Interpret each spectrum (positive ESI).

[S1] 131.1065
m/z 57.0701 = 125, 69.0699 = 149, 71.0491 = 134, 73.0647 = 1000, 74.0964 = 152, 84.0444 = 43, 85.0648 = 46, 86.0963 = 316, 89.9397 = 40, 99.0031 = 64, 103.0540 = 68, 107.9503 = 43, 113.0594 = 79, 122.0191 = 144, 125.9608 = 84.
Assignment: Small ions: 86.0963 C5H12N+, 74.0964 C4H12N+, 73.0647 C4H9O+, 71.0491 C4H7O+, 69.0699 C5H9+, 57.0701 C4H9+. Retention 1.6 min.

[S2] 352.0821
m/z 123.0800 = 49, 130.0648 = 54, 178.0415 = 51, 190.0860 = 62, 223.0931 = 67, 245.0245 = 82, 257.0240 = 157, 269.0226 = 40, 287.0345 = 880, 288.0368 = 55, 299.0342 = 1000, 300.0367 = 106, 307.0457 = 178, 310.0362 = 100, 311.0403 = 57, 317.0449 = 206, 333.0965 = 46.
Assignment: [M+NH4]+ of C13H16Cl2N2O4; best candidate, uncertain: CC(=O)Nc1ccc(C(O)C(CO)NC(=O)C(Cl)Cl)cc1. Confidence 0.65. Retention 1.7 min.
Annotated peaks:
123.0800: C8H11O+
130.0648: C9H8N+
178.0415: C10H9ClN+ (C3H11ClN2O4 lost)
190.0860: C11H12NO2+ (C2H8Cl2N2O2 lost)
245.0245: C10H11Cl2N2O+ (C3H9NO3 lost)
257.0240: C11H11Cl2N2O+ (C2H9NO3 lost)
287.0345: C12H13Cl2N2O2+ (CH7NO2 lost)
299.0342: C13H13Cl2N2O2+ (2 H2O + NH3 lost)
317.0449: C13H15Cl2N2O3+ (H2O + NH3 lost)
Candidates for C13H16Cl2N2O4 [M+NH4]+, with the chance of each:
CC(=O)Nc1ccc(C(O)C(CO)NC(=O)C(Cl)Cl)cc1 (65%)
CC(=O)Nc1cccc(C(O)C(CO)NC(=O)C(Cl)Cl)c1 (in silico) (3%)
none of these (32%)

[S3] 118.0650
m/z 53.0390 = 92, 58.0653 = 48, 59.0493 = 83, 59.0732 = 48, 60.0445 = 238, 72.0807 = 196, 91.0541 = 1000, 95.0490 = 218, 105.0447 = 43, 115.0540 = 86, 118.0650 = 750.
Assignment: Tentative composition C8H8N+. A better scan would help confirm this. Confidence 0.73. Retention 1.7 min.
Annotated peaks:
53.0390: C4H5+ (C4H3N lost)
91.0541: C7H7+ (HCN lost)
118.0650: C8H8N+ (precursor)

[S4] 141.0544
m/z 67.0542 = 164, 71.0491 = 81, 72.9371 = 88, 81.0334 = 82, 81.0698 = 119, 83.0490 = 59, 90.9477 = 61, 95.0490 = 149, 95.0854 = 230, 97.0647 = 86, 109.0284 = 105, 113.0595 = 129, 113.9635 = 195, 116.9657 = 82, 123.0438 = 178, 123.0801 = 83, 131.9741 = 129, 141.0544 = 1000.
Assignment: Precursor loses H2O to 123.0438, CO to 113.0595, CH2O2 to 95.0490, C2H2O3 to 67.0542. Small ions: 123.0438 C7H7O2+, 113.0595 C6H9O2+, 109.0284 C6H5O2+, 97.0647 C6H9O+, 95.0490 C6H7O+, 83.0490 C5H7O+, 81.0698 C6H9+, 81.0334 C5H5O+, 71.0491 C4H7O+, 67.0542 C5H7+. Retention 1.7 min.

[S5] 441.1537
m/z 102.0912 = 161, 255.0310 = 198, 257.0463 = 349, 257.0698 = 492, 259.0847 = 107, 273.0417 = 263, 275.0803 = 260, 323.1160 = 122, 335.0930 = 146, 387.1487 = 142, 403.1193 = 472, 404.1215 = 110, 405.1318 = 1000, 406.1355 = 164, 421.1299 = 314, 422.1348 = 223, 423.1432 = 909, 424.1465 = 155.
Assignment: Precursor loses H2O to 423.1432, 2 H2O to 405.1318. Small ions: 102.0912 C5H12NO+. Ranked ion formulas (unconfirmed): C21H27N2NaO5P+ (72% of fragment height). Retention 1.8 min.

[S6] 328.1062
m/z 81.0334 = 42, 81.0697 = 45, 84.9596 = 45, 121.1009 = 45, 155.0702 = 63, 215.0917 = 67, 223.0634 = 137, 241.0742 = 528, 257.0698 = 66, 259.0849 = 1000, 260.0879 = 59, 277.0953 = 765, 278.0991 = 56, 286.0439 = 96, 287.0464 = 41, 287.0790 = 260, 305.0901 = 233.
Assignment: Small ions: 155.0702 C8H11O3+. Retention 1.8 min.

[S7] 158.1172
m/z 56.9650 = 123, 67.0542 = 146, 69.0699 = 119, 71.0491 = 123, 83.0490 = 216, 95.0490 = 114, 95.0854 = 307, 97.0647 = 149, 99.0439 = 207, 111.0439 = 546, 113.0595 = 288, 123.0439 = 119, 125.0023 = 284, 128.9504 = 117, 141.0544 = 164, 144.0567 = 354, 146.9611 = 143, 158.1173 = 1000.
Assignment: The ion is C8H16NO2+. Retention 1.8 min.

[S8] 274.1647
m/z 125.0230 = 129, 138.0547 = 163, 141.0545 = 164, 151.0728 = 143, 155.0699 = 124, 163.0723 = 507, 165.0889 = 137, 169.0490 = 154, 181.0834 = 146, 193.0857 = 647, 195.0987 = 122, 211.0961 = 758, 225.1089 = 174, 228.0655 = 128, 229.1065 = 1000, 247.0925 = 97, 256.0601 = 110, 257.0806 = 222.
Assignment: Tentative composition C13H24NO5+. Confidence 0.79. Retention 1.8 min.
Annotated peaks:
125.0230: C6H5O3+ (C7H19NO2 lost)
141.0545: C7H9O3+ (C6H15NO2 lost)
155.0699: C8H11O3+ (C5H13NO2 lost)
193.0857: C11H13O3+ (C2H11NO2 lost)
211.0961: C11H15O4+ (C2H9NO lost)
229.1065: C11H17O5+ (C2H7N lost)

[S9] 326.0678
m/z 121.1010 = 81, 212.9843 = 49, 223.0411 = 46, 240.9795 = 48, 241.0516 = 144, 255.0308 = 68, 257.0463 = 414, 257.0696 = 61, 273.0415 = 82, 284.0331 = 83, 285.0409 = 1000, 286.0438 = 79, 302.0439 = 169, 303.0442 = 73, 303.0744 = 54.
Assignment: Probably not a sample metabolite as such: iron adduct ion, FeC13H20NO5+. Confidence 0.72. Retention 1.8 min.

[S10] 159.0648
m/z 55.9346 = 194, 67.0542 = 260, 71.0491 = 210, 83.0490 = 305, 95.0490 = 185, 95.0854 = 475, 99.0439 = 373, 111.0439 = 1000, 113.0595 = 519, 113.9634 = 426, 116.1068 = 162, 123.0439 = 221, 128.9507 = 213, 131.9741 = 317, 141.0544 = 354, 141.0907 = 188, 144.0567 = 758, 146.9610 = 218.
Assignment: Likely formula C7H10O4 ([M+H]+, ion C7H11O4+). Confidence 0.89. Retention 1.8 min.
Annotated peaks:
67.0542: C5H7+ (C2H4O4 lost)
71.0491: C4H7O+ (C3H4O3 lost)
83.0490: C5H7O+ (C2H4O3 lost)
95.0490: C6H7O+ (CH2O2 + H2O lost)
99.0439: C5H7O2+ (C2H4O2 lost)
111.0439: C6H7O2+ (CH4O2 lost)
113.0595: C6H9O2+ (CH2O2 lost)
123.0439: C7H7O2+ (2 H2O lost)
141.0544: C7H9O3+ (H2O lost)

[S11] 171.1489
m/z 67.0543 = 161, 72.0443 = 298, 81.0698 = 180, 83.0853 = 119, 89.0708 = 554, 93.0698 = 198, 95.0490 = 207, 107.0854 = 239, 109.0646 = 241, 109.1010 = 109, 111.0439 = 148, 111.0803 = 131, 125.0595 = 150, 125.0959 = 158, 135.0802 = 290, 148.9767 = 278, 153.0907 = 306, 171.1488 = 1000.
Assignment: Likely formula C9H18N2O ([M+H]+, ion C9H19N2O+). Confidence 0.78. Retention 1.8 min.
Annotated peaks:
67.0543: C5H7+ (C4H12N2O lost)
72.0443: C3H6NO+ (C6H13N lost)
81.0698: C6H9+ (C3H10N2O lost)
83.0853: C6H11+ (C3H8N2O lost)
89.0708: C3H9N2O+ (C6H10 lost)
93.0698: C7H9+ (C2H10N2O lost)
107.0854: C8H11+ (CH8N2O lost)
109.1010: C8H13+ (CH6N2O lost)
111.0803: C7H11O+ (C2H8N2 lost)
125.0959: C8H13O+ (CH6N2 lost)
171.1488: C9H19N2O+ (precursor)

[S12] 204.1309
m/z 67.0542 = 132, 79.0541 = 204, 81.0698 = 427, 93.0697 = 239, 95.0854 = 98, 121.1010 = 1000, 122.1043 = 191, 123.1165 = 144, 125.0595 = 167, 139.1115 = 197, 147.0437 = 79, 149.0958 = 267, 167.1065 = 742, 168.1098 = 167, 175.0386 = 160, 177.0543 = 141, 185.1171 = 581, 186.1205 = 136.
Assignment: Likely formula C10H18O4 ([M+H]+, ion C10H19O4+). What was isolated is the M+1 isotope of that ion. Confidence 0.85. Retention 1.8 min.

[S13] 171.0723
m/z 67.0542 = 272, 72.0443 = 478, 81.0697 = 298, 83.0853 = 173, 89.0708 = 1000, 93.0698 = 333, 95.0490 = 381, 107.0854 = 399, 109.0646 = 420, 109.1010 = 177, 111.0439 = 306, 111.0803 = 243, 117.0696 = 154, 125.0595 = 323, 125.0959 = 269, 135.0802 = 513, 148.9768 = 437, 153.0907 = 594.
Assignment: Small ions: 125.0959 C8H13O+, 111.0803 C7H11O+, 109.1010 C8H13+, 109.0646 C7H9O+, 107.0854 C8H11+, 95.0490 C6H7O+, 93.0698 C7H9+, 89.0708 C3H9N2O+, 72.0443 C3H6NO+. Retention 1.8 min.

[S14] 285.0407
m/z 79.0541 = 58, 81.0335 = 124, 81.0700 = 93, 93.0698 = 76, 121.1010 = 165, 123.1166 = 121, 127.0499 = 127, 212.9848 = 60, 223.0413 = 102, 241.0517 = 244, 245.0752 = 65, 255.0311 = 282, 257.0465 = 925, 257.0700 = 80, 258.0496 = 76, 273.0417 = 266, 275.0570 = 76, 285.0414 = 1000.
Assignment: Probably not a sample metabolite as such: iron adduct ion, FeC11H17O5+. Confidence 0.69. Retention 1.9 min.

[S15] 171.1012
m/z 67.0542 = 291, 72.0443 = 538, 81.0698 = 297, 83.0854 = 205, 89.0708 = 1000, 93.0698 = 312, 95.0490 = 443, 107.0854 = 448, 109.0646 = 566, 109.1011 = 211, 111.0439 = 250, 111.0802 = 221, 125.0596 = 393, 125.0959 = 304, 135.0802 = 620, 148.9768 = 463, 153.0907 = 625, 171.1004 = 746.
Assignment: Likely formula C9H14O3 ([M+H]+, ion C9H15O3+). Confidence 0.87. Retention 1.9 min.
Annotated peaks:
67.0542: C5H7+ (C4H8O3 lost)
81.0698: C6H9+ (C3H6O3 lost)
83.0854: C6H11+ (C3H4O3 lost)
93.0698: C7H9+ (C2H6O3 lost)
95.0490: C6H7O+ (C3H8O2 lost)
107.0854: C8H11+ (CH2O2 + H2O lost)
109.0646: C7H9O+ (C2H6O2 lost)
109.1011: C8H13+ (CH2O3 lost)
111.0439: C6H7O2+ (C3H8O lost)
111.0802: C7H11O+ (C2H4O2 lost)
125.0596: C7H9O2+ (C2H6O lost)
125.0959: C8H13O+ (CH2O2 lost)
135.0802: C9H11O+ (2 H2O lost)
153.0907: C9H13O2+ (H2O lost)
171.1004: C9H15O3+ (precursor)

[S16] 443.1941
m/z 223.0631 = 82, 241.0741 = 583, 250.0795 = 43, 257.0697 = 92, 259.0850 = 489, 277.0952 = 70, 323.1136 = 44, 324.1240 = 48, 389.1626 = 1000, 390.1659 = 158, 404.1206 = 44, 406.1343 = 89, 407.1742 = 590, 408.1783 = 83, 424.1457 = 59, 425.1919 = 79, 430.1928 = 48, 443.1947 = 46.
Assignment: Precursor loses 2 H2O to 407.1742, 3 H2O to 389.1626. Retention 1.9 min.

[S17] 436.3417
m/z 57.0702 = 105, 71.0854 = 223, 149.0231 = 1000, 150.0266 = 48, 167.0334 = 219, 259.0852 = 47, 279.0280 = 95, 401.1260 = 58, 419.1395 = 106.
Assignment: Likely formula C26H42O4 ([M+NH4]+, ion C26H46NO4+). A better scan would help confirm this. Confidence 0.90. Retention 1.9 min.
Annotated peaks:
57.0702: C4H9+
71.0854: C5H11+
149.0231: C8H5O3+
167.0334: C8H7O4+

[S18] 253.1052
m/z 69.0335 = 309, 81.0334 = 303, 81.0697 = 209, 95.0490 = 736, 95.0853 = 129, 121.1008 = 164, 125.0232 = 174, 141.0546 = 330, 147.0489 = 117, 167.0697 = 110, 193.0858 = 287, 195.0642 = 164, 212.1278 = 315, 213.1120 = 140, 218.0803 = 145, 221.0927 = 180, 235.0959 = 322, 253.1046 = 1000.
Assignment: Tentative composition C11H18NaO5+. This ion alone may not settle the call. Confidence 0.54. Retention 1.9 min.
Annotated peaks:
69.0335: C4H5O+ (C7H13NaO4 lost)
81.0334: C5H5O+ (C6H13NaO4 lost)
81.0697: C6H9+ (C5H9NaO5 lost)
95.0490: C6H7O+ (C5H11NaO4 lost)
95.0853: C7H11+ (C4H7NaO5 lost)
121.1008: C9H13+ (C2H5NaO5 lost)
125.0232: C6H5O3+ (C5H13NaO2 lost)
141.0546: C7H9O3+ (C4H9NaO2 lost)
167.0697: C9H11O3+ (C2H7NaO2 lost)
193.0858: C11H13O3+ (H5NaO2 lost)
213.1120: C11H17O4+ (HNaO lost)
253.1046: C11H18NaO5+ (precursor)

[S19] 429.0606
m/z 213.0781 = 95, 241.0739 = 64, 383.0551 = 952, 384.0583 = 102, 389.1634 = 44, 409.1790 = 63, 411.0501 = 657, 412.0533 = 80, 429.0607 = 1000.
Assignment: Precursor loses H2O to 411.0501, CH2O2 to 383.0551. Retention 2.0 min.

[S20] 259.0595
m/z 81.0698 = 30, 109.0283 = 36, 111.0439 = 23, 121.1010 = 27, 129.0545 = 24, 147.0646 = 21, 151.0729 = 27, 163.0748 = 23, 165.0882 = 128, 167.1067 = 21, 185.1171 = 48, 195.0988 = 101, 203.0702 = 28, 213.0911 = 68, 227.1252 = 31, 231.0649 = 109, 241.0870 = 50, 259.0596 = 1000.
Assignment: The ion is C14H11O5+. A better scan would help confirm this. Retention 2.0 min.

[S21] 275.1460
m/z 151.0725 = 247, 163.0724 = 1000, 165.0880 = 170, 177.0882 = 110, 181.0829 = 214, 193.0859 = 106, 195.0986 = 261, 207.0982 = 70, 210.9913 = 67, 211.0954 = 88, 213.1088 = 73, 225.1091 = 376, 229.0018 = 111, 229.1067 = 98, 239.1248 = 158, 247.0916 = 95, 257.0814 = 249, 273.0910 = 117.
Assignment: Tentative composition C9H19N6O4+. Confidence 0.61. Retention 2.0 min.
Annotated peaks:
163.0724: C6H7N6+ (C3H12O4 lost)
165.0880: C6H9N6+ (C3H10O4 lost)
177.0882: C7H9N6+ (C2H10O4 lost)
181.0829: C6H9N6O+ (C3H10O3 lost)
195.0986: C7H11N6O+ (C2H8O3 lost)
207.0982: C8H11N6O+ (CH8O3 lost)
213.1088: C7H13N6O2+ (C2H6O2 lost)
225.1091: C8H13N6O2+ (CH6O2 lost)
239.1248: C9H15N6O2+ (2 H2O lost)
Candidates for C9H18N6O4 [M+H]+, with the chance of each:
COCN(CO)c1nc(N)nc(N(CO)COC)n1 (in silico) (9%)
COCN(COC)c1nc(N)nc(N(CO)CO)n1 (7%)
COCNc1nc(NCOC)nc(N(CO)CO)n1 (4%)
none of these (80%)

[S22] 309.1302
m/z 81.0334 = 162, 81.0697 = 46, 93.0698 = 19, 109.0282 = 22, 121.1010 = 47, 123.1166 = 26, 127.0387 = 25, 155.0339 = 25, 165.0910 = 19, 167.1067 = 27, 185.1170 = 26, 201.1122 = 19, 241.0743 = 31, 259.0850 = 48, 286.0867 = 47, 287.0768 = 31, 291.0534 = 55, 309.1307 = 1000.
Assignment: Likely formula C14H22O6 ([M+Na]+, ion C14H22NaO6+). A better scan would help confirm this. Confidence 0.85. Retention 2.0 min.
Annotated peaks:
81.0334: C5H5O+
81.0697: C6H9+
93.0698: C7H9+
109.0282: C6H5O2+
121.1010: C9H13+ (C5H9NaO6 lost)
123.1166: C9H15+ (C5H7NaO6 lost)
127.0387: C6H7O3+ (C8H15NaO3 lost)
155.0339: C7H7O4+ (C7H15NaO2 lost)
165.0910: C10H13O2+ (C4H9NaO4 lost)
167.1067: C10H15O2+ (C4H7NaO4 lost)
185.1170: C10H17O3+ (C4H5NaO3 lost)
201.1122: C10H17O4+ (C4H5NaO2 lost)
309.1307: C14H22NaO6+ (precursor)

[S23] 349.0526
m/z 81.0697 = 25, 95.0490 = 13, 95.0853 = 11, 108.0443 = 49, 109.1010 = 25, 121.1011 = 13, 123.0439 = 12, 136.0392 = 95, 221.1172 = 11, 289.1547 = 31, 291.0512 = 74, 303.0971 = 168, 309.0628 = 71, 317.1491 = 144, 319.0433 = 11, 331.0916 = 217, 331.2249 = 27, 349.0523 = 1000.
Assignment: Tentative composition C14H14NaO9+. This ion alone may not settle the call. Retention 2.0 min.

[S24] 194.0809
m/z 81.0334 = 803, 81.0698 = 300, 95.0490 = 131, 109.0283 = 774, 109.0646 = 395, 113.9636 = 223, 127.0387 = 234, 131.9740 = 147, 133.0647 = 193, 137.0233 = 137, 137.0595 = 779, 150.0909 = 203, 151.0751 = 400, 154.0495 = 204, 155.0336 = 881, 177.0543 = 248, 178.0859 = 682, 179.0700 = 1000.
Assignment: The ion is C10H12NO3+. Confidence 0.96. Retention 2.0 min.
Annotated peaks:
81.0334: C5H5O+ (C5H7NO2 lost)
81.0698: C6H9+ (C4H3NO3 lost)
95.0490: C6H7O+ (C4H5NO2 lost)
109.0283: C6H5O2+ (C4H7NO lost)
109.0646: C7H9O+ (C3H3NO2 lost)
127.0387: C6H7O3+ (C4H5N lost)
133.0647: C9H9O+ (CH3NO2 lost)
137.0233: C7H5O3+ (C3H7N lost)
137.0595: C8H9O2+ (C2H3NO lost)
150.0909: C9H12NO+ (CO2 lost)
151.0751: C9H11O2+ (HNCO lost)
154.0495: C7H8NO3+ (C3H4 lost)
177.0543: C10H9O3+ (NH3 lost)

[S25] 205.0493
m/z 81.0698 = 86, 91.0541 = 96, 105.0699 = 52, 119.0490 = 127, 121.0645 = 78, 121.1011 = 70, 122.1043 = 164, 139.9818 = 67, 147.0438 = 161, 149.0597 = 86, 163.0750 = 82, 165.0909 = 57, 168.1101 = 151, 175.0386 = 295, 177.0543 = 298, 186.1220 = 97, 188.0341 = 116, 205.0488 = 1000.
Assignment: Tentative composition C11H9O4+. Retention 2.0 min.

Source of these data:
Species: Alternaria
MS platform: Q Exactive
Preparation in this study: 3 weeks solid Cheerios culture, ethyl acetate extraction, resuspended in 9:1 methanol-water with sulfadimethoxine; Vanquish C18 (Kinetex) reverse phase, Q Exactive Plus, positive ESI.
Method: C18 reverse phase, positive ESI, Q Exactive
Material: fungal culture extract
Extract: ethyl acetate
Time: 3 weeks
Title: Chemical and Genetic Fungal Diversity
